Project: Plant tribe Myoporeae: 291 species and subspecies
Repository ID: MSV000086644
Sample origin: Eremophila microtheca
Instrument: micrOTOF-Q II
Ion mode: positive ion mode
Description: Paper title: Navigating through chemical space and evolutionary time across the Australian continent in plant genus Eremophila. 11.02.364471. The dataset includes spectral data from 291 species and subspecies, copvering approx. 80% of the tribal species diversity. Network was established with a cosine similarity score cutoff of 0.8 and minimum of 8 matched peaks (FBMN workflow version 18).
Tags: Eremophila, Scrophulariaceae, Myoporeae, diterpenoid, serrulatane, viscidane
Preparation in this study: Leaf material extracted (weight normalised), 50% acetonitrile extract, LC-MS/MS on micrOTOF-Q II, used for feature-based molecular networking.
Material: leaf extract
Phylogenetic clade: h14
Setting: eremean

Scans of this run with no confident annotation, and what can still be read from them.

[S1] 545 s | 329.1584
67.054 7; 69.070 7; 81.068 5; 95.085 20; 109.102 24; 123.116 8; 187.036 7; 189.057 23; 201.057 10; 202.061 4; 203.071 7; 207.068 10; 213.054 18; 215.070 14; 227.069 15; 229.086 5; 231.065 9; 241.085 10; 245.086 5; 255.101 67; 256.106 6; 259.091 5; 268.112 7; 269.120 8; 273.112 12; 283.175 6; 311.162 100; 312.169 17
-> Likely metal adduct ion.

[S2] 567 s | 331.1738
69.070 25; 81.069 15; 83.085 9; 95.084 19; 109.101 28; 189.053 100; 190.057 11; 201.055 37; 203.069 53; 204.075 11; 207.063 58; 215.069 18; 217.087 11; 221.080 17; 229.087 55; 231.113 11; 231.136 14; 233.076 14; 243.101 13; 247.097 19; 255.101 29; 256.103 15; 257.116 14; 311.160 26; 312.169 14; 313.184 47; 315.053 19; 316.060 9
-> Tentative composition C16H27O7+. The call may need more than this one scan. Much of the strong signal is not assigned to this ion.

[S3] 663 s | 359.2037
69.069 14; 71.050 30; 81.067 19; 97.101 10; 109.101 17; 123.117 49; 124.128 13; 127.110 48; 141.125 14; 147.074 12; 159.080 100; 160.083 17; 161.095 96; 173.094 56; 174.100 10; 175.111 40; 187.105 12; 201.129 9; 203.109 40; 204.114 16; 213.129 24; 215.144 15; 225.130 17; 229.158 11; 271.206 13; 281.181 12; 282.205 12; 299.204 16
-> Tentative composition C16H32NaO7+. The call may need more than this one scan.
Fragment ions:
- 69.069: C5H9+
- 71.050: C4H7O+
- 97.101: C7H13+
- 109.101: C8H13+
- 123.117: C9H15+
- 127.110: C8H15O+
- 201.129: C14H17O+
- 215.144: C15H19O+
